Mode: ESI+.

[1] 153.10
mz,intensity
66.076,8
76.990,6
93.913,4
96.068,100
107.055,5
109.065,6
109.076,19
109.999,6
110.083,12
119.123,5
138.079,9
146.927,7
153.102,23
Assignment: No formula scored well. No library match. It comes off at 264 s.

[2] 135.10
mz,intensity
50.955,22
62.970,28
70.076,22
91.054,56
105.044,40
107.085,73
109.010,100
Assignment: No formula scored well. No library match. It comes off at 390 s.

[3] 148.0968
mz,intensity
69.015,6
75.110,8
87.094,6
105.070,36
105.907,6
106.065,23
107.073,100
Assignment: No formula scored well. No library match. It comes off at 397 s.

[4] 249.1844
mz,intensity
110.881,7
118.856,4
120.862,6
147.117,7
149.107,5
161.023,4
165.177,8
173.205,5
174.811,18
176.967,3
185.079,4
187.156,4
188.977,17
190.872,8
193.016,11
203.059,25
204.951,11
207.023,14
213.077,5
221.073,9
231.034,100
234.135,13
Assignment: No formula scored well. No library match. It comes off at 548 s.

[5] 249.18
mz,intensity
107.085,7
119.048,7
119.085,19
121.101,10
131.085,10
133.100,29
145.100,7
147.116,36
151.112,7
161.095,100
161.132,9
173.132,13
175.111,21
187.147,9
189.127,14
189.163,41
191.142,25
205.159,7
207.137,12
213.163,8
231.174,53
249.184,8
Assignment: No formula scored well. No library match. It comes off at 576 s.

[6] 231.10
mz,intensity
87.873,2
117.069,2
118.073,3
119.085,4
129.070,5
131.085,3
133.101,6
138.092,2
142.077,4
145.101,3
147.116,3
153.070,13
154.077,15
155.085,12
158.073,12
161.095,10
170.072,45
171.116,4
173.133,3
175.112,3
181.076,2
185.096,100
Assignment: No formula scored well. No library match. It comes off at 630 s.

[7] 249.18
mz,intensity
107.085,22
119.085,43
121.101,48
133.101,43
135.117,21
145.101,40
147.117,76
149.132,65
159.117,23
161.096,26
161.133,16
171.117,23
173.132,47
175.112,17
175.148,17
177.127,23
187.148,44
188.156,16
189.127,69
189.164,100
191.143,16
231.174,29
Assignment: No formula scored well. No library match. It comes off at 633 s.

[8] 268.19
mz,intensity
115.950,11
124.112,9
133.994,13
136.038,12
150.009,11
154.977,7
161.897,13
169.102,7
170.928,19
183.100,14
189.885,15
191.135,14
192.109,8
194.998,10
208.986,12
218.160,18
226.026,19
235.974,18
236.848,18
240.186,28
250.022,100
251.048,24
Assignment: No formula scored well. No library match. It comes off at 838 s.

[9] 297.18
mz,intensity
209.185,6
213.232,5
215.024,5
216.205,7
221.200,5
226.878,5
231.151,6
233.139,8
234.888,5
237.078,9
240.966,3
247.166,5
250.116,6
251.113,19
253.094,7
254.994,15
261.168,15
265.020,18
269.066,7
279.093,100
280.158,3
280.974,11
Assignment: Reads as siloxane background ion. This scan alone may not settle the call. It comes off at 860 s.

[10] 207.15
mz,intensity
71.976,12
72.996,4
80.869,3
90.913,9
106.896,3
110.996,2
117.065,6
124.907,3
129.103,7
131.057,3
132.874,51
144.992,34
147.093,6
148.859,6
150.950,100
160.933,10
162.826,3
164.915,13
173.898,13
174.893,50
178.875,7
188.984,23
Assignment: No formula scored well. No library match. It comes off at 1391 s.

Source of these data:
Acquired on: LTQ Orbitrap XL
Preparation in this study: LC-HRMS/MS on LTQ Orbitrap XL, positive electrospray ionization mode.
Study design: Non-target screening of polar organic contaminants in Swiss wastewater effluent using high resolution MS/MS.
Material: wastewater effluent
Method: positive mode, LTQ Orbitrap XL
Project: Characterising Swiss Wastewater with HR-MS/MS 2014
Keywords: Wastewater effluent
